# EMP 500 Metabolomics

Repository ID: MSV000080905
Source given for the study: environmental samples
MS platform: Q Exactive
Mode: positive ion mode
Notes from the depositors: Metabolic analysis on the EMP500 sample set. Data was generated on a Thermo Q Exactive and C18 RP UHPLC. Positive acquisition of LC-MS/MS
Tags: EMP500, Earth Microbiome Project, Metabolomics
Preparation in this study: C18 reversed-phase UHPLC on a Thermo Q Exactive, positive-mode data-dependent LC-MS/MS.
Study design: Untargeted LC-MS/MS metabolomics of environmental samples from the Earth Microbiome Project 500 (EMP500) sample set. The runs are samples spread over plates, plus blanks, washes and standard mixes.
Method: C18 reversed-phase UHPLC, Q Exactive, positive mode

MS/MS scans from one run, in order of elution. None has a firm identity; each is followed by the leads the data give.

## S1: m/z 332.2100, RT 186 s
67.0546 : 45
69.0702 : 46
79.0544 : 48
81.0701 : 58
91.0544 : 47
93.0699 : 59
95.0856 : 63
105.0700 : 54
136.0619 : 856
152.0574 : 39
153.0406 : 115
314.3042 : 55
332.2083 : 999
Fragments with one fitting formula: 136.0619 C5H6N5+, 105.0700 C8H9+, 95.0856 C7H11+, 93.0699 C7H9+, 91.0544 C7H7+, 81.0701 C6H9+, 79.0544 C6H7+, 69.0702 C5H9+, 67.0546 C5H7+. Commonly read as 136.0619 (protonated adenine), though other structures fit. Formula: undetermined. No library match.

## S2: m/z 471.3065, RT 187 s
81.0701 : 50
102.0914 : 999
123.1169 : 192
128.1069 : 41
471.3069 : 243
Best ion formula, uncertain: C24H43N2O7+. (p = 0.80).
Annotated peaks: 81.0701 C6H9+ | 102.0914 C5H12NO+ | 123.1169 C9H15+ | 128.1069 C7H14NO+ | 471.3069 C24H43N2O7+ precursor

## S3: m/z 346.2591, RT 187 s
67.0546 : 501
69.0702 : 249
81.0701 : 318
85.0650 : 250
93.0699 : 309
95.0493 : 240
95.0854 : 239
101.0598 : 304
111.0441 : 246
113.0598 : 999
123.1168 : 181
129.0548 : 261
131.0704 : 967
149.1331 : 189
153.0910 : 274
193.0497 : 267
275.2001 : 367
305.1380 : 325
A weak lead: FA 18:2;O3, C18H32O5, [M+NH4]+. (p = 0.73).
Annotated peaks: 67.0546 C5H7+ | 69.0702 C5H9+ | 81.0701 C6H9+ | 85.0650 C5H9O+ | 93.0699 C7H9+ | 95.0493 C6H7O+ | 95.0854 C7H11+ | 101.0598 C5H9O2+ | 111.0441 C6H7O2+ | 113.0598 C6H9O2+ | 123.1168 C9H15+ | 129.0548 C6H9O3+ | 131.0704 C6H11O3+ | 149.1331 C11H17+ loss of C7H19NO5 | 153.0910 C9H13O2+ loss of C9H23NO3 | 275.2001 C18H27O2+ loss of H9NO3

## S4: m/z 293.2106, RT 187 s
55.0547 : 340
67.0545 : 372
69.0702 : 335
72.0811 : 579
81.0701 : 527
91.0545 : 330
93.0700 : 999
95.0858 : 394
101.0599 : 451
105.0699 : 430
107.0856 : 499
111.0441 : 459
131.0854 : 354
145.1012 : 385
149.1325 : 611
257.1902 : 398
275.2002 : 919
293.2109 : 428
Losses from the precursor: H2O to 275.2002, 2 H2O to 257.1902. Fragments with one fitting formula: 149.1325 C11H17+, 145.1012 C11H13+, 131.0854 C10H11+, 107.0856 C8H11+, 105.0699 C8H9+, 101.0599 C5H9O2+, 95.0858 C7H11+, 93.0700 C7H9+, 91.0545 C7H7+, 81.0701 C6H9+, 72.0811 C4H10N+, 69.0702 C5H9+, 67.0545 C5H7+, 55.0547 C4H7+. Commonly read as 91.0545 (benzyl or tropylium), though other structures fit. Formula: undetermined. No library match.

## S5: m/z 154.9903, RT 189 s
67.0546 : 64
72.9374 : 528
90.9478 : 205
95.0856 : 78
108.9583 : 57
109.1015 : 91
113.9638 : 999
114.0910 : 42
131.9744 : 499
Likely inorganic or metal-containing ion. (p = 0.80)

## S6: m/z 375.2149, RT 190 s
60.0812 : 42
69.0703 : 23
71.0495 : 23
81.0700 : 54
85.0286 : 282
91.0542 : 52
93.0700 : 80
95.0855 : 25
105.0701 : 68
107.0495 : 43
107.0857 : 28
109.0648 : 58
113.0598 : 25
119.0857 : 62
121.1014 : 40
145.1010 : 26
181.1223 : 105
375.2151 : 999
Best ion formula, uncertain: C22H31O5+. A better scan would help confirm this. (p = 0.83).
Annotated peaks: 69.0703 C5H9+ | 71.0495 C4H7O+ | 81.0700 C6H9+ | 85.0286 C4H5O2+ | 91.0542 C7H7+ | 93.0700 C7H9+ | 95.0855 C7H11+ | 105.0701 C8H9+ | 107.0495 C7H7O+ | 107.0857 C8H11+ | 109.0648 C7H9O+ | 113.0598 C6H9O2+ | 119.0857 C9H11+ | 121.1014 C9H13+ | 145.1010 C11H13+ | 181.1223 C11H17O2+ loss of C11H14O3 | 375.2151 C22H31O5+ precursor

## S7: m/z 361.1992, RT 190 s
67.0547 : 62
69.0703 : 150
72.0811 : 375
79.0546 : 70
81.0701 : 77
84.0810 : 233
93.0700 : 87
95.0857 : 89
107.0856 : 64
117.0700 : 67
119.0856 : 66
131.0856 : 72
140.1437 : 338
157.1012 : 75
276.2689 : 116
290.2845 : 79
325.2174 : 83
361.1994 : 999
Fragments with one fitting formula: 157.1012 C12H13+, 140.1437 C9H18N+, 131.0856 C10H11+, 119.0856 C9H11+, 117.0700 C9H9+, 107.0856 C8H11+, 95.0857 C7H11+, 93.0700 C7H9+, 84.0810 C5H10N+, 81.0701 C6H9+, 79.0546 C6H7+, 72.0811 C4H10N+, 69.0703 C5H9+, 67.0547 C5H7+. Commonly read as 84.0810 (lysine or pipecolate immonium), though other structures fit. Formula: undetermined. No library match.

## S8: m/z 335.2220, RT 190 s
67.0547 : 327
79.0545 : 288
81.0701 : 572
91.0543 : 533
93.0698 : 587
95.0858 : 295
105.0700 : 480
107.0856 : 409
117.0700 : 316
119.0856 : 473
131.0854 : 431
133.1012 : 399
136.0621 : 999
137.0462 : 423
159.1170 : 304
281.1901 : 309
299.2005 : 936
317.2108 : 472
Ion formula C20H31O4+; adduct and structure open. (p = 1.00).
Annotated peaks: 67.0547 C5H7+ | 79.0545 C6H7+ | 81.0701 C6H9+ | 91.0543 C7H7+ | 93.0698 C7H9+ | 95.0858 C7H11+ | 105.0700 C8H9+ | 107.0856 C8H11+ | 117.0700 C9H9+ | 119.0856 C9H11+ | 131.0854 C10H11+ | 133.1012 C10H13+ | 159.1170 C12H15+ loss of C8H16O4 | 281.1901 C20H25O+ loss of 3 H2O | 299.2005 C20H27O2+ loss of 2 H2O | 317.2108 C20H29O3+ loss of H2O

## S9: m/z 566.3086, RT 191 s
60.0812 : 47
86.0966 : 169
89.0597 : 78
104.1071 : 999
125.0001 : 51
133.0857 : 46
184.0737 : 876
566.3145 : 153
Best ion formula, uncertain: C26H49NO10P+. (p = 0.63).
Annotated peaks: 60.0812 C3H10N+ | 86.0966 C5H12N+ | 89.0597 C4H9O2+ | 104.1071 C5H14NO+ | 125.0001 C2H6O4P+ | 133.0857 C6H13O3+ | 184.0737 C5H15NO4P+ | 566.3145 C26H49NO10P+ precursor

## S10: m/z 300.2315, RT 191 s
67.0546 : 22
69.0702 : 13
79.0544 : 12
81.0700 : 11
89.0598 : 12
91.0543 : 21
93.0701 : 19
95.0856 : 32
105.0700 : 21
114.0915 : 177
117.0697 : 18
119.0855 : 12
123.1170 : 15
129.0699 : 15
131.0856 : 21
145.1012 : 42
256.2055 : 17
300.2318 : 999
Best ion formula, uncertain: C20H30NO+. (p = 0.74).
Annotated peaks: 67.0546 C5H7+ | 69.0702 C5H9+ | 79.0544 C6H7+ | 81.0700 C6H9+ | 91.0543 C7H7+ | 93.0701 C7H9+ | 95.0856 C7H11+ | 105.0700 C8H9+ loss of C12H21NO | 114.0915 C6H12NO+ loss of C14H18 | 117.0697 C9H9+ loss of C11H21NO | 119.0855 C9H11+ loss of C11H19NO | 123.1170 C9H15+ loss of C11H15NO | 129.0699 C10H9+ loss of C10H21NO | 131.0856 C10H11+ loss of C10H19NO | 145.1012 C11H13+ loss of C9H17NO | 256.2055 C18H26N+ loss of C2H4O | 300.2318 C20H30NO+ precursor

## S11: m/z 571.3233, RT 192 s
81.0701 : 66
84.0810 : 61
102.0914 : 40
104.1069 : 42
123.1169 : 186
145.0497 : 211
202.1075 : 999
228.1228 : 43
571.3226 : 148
Fragments with one fitting formula: 123.1169 C9H15+, 84.0810 C5H10N+, 81.0701 C6H9+. Tentative formulas, best first: C28H47N2O10+ 0.37. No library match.

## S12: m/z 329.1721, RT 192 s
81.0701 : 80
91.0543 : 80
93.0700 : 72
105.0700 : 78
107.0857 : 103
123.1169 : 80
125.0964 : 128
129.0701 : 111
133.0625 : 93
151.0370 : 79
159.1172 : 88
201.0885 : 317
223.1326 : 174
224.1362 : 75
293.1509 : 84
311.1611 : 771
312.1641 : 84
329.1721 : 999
Ion C18H26NaO4+, likely [M+Na]+ of C18H26O4; structure open. (p = 0.76).
Annotated peaks: 81.0701 C6H9+ | 91.0543 C7H7+ | 93.0700 C7H9+ | 105.0700 C8H9+ | 107.0857 C8H11+ | 123.1169 C9H15+ | 125.0964 C8H13O+ | 129.0701 C10H9+ | 133.0625 C7H10NaO+ loss of C11H16O3 | 151.0370 C6H8NaO3+ loss of C12H18O | 159.1172 C12H15+ loss of C6H11NaO4 | 201.0885 C11H14NaO2+ loss of C7H12O2 | 223.1326 C13H19O3+ loss of C5H7NaO | 311.1611 C18H24NaO3+ loss of H2O | 329.1721 C18H26NaO4+ precursor

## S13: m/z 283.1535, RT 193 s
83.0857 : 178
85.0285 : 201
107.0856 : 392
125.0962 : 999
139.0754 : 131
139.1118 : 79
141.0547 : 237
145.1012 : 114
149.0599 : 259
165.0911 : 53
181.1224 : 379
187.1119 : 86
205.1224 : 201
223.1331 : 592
Ion C15H23O5+, likely [M+H]+ of C15H22O5; structure open. (p = 0.89).
Annotated peaks: 83.0857 C6H11+ | 85.0285 C4H5O2+ loss of C11H18O3 | 107.0856 C8H11+ loss of C7H12O5 | 125.0962 C8H13O+ loss of C7H10O4 | 139.0754 C8H11O2+ loss of C7H12O3 | 139.1118 C9H15O+ loss of C6H8O4 | 141.0547 C7H9O3+ loss of C8H14O2 | 145.1012 C11H13+ loss of C4H10O5 | 149.0599 C9H9O2+ loss of C6H14O3 | 165.0911 C10H13O2+ loss of C5H10O3 | 181.1224 C11H17O2+ loss of C4H6O3 | 187.1119 C13H15O+ loss of C2H8O4 | 205.1224 C13H17O2+ loss of C2H6O3 | 223.1331 C13H19O3+ loss of C2H4O2

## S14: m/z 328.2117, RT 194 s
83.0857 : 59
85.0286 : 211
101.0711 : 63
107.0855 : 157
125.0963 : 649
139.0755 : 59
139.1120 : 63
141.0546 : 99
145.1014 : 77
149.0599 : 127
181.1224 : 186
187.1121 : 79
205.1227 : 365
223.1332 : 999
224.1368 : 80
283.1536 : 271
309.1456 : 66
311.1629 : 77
Ion C17H30NO5+, likely [M+NH4]+ of C17H26O5; structure open. (p = 0.85).
Annotated peaks: 83.0857 C6H11+ | 85.0286 C4H5O2+ | 107.0855 C8H11+ | 125.0963 C8H13O+ | 139.0755 C8H11O2+ loss of C9H19NO3 | 139.1120 C9H15O+ loss of C8H15NO4 | 141.0546 C7H9O3+ loss of C10H21NO2 | 145.1014 C11H13+ loss of C6H17NO5 | 149.0599 C9H9O2+ loss of C8H21NO3 | 181.1224 C11H17O2+ loss of C6H13NO3 | 223.1332 C13H19O3+ loss of C4H11NO2 | 283.1536 C15H23O5+ loss of C2H7N

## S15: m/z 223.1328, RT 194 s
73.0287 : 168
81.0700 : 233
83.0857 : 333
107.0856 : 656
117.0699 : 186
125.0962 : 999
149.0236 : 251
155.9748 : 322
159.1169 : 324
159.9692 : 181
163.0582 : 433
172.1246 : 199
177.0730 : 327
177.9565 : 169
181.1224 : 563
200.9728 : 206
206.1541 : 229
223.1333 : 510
Ion C13H19O3+, likely [M+H]+ of C13H18O3; structure open. (p = 0.73).
Annotated peaks: 73.0287 C3H5O2+ loss of C10H14O | 81.0700 C6H9+ loss of C7H10O3 | 83.0857 C6H11+ loss of C7H8O3 | 107.0856 C8H11+ loss of C5H8O3 | 117.0699 C9H9+ loss of C4H10O3 | 125.0962 C8H13O+ loss of C5H6O2 | 159.1169 C12H15+ loss of CH2O2 + H2O | 181.1224 C11H17O2+ loss of C2H2O | 223.1333 C13H19O3+ precursor

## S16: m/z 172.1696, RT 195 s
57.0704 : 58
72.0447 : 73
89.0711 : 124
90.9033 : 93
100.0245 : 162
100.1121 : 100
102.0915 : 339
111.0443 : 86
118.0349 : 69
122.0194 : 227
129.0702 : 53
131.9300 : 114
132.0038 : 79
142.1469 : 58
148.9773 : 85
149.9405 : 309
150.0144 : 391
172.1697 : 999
Ion C10H22NO+, likely [M+H]+ of C10H21NO; structure open.

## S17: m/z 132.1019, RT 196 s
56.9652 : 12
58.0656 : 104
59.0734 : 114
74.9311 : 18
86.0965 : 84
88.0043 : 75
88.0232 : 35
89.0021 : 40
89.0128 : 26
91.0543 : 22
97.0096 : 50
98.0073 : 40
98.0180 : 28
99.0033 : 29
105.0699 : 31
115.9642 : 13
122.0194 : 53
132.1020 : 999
Ion formula C6H14NO2+; adduct and structure open. A better scan would help confirm this.

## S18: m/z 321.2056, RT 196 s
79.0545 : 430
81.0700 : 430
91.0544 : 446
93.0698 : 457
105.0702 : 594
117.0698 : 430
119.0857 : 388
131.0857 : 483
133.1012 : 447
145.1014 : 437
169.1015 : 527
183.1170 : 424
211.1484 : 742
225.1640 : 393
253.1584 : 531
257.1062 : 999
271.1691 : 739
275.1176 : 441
Ion formula C19H29O4+; adduct and structure open. A better scan would help confirm this. (p = 0.97).
Annotated peaks: 79.0545 C6H7+ | 81.0700 C6H9+ | 91.0544 C7H7+ | 93.0698 C7H9+ | 105.0702 C8H9+ | 117.0698 C9H9+ | 119.0857 C9H11+ | 131.0857 C10H11+ loss of C9H18O4 | 133.1012 C10H13+ loss of C9H16O4 | 145.1014 C11H13+ loss of C8H16O4 | 169.1015 C13H13+ loss of C6H16O4 | 211.1484 C16H19+ loss of C3H10O4 | 225.1640 C17H21+ loss of C2H8O4 | 253.1584 C18H21O+ loss of CH8O3 | 271.1691 C18H23O2+ loss of CH6O2

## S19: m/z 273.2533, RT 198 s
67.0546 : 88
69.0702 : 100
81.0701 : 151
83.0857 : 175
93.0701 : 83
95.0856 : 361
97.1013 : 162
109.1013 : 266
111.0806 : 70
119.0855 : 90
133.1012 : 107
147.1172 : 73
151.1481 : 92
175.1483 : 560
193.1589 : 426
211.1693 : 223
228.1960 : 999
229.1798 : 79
Losses from the precursor: C2H7N to 228.1960. Fragments with one fitting formula: 97.1013 C7H13+, 83.0857 C6H11+, 69.0702 C5H9+, 67.0546 C5H7+. Tentative formulas, best first: C15H33N2O2+ 0.11. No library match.

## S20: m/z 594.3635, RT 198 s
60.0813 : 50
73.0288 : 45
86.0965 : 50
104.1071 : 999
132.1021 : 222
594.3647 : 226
Tentative formulas, best first: C32H52NO9+ 0.85. Assuming C32H52NO9+: fragments: 132.1021 C6H14NO2+, 104.1071 C5H14NO+, 86.0965 C5H12N+, 73.0288 C3H5O2+, 60.0813 C3H10N+. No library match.

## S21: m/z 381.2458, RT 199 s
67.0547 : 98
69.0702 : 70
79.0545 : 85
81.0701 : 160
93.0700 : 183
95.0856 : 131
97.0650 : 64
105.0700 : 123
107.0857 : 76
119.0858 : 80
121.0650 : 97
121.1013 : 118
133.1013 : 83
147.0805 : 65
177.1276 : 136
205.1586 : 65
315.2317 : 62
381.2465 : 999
Fragments with one fitting formula: 133.1013 C10H13+, 121.1013 C9H13+, 121.0650 C8H9O+, 119.0858 C9H11+, 107.0857 C8H11+, 105.0700 C8H9+, 97.0650 C6H9O+, 95.0856 C7H11+, 93.0700 C7H9+, 81.0701 C6H9+, 79.0545 C6H7+, 69.0702 C5H9+, 67.0547 C5H7+. Tentative formulas, best first: C22H37O3S+ 0.49. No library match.

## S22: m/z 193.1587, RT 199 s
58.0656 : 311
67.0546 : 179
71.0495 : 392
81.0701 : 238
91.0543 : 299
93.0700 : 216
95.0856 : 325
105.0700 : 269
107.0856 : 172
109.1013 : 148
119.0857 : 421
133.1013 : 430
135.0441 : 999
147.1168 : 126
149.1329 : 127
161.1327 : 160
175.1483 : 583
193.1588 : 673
Ion formula C13H21O+; adduct and structure open. Possibly formed in the source. (p = 1.00).
Annotated peaks: 67.0546 C5H7+ loss of C8H14O | 71.0495 C4H7O+ loss of C9H14 | 81.0701 C6H9+ loss of C7H12O | 91.0543 C7H7+ loss of C6H14O | 93.0700 C7H9+ loss of C6H12O | 95.0856 C7H11+ loss of C6H10O | 105.0700 C8H9+ loss of C5H12O | 107.0856 C8H11+ loss of C5H10O | 109.1013 C8H13+ loss of C5H8O | 119.0857 C9H11+ loss of C4H10O | 133.1013 C10H13+ loss of C3H8O | 147.1168 C11H15+ loss of C2H6O | 149.1329 C11H17+ loss of C2H4O | 161.1327 C12H17+ loss of CH4O | 175.1483 C13H19+ loss of H2O | 193.1588 C13H21O+ precursor

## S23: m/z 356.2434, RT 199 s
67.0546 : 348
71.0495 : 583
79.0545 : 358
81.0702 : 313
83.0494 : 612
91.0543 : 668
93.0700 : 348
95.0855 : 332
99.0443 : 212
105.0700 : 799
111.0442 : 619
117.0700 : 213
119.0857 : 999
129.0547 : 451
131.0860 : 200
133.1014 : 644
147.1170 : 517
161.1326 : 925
Ion C19H34NO5+, likely [M+NH4]+ of C19H30O5; structure open. (p = 0.81).
Possible structures for C19H30O5 [M+NH4]+ (probability): 13-cyclohexyl-5,6,13-trihydroxytrideca-7,9,11-trienoic acid, O=C(O)CCCC(O)C(O)C=CC=CC=CC(O)C1CCCCC1 0.07 | something else 0.93
Annotated peaks: 67.0546 C5H7+ | 71.0495 C4H7O+ | 79.0545 C6H7+ | 81.0702 C6H9+ | 83.0494 C5H7O+ | 91.0543 C7H7+ | 93.0700 C7H9+ | 95.0855 C7H11+ | 99.0443 C5H7O2+ | 105.0700 C8H9+ | 111.0442 C6H7O2+ | 117.0700 C9H9+ | 119.0857 C9H11+ | 129.0547 C6H9O3+ | 131.0860 C10H11+ | 133.1014 C10H13+ | 147.1170 C11H15+ | 161.1326 C12H17+ loss of C7H17NO5

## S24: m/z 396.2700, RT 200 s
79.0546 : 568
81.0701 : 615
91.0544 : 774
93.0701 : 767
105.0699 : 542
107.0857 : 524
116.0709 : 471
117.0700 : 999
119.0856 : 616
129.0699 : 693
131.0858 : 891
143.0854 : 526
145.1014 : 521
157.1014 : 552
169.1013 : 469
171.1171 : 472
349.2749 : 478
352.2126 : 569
Best ion formula, uncertain: C20H39NNaO5+. Another ion of the same compound would help confirm this. (p = 0.79).
Annotated peaks: 79.0546 C6H7+ | 81.0701 C6H9+ | 91.0544 C7H7+ | 93.0701 C7H9+ | 105.0699 C8H9+ | 107.0857 C8H11+ | 116.0709 C5H10NO2+ | 117.0700 C9H9+ | 119.0856 C9H11+ | 129.0699 C10H9+ | 131.0858 C10H11+ | 143.0854 C11H11+ | 145.1014 C11H13+ | 157.1014 C12H13+ | 169.1013 C13H13+ | 171.1171 C13H15+

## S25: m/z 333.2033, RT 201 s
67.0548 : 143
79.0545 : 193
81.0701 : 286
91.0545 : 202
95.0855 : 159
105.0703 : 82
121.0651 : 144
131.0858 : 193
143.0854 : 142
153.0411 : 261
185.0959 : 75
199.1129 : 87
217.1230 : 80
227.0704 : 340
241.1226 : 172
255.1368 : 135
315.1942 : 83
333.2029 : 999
Best ion formula, uncertain: C18H30NaO4+. (p = 0.59).
Annotated peaks: 67.0548 C5H7+ | 79.0545 C6H7+ | 81.0701 C6H9+ | 91.0545 C7H7+ | 95.0855 C7H11+ | 105.0703 C8H9+ | 121.0651 C8H9O+ | 131.0858 C10H11+ | 143.0854 C11H11+ loss of C7H19NaO4 | 315.1942 C18H28NaO3+ loss of H2O | 333.2029 C18H30NaO4+ precursor
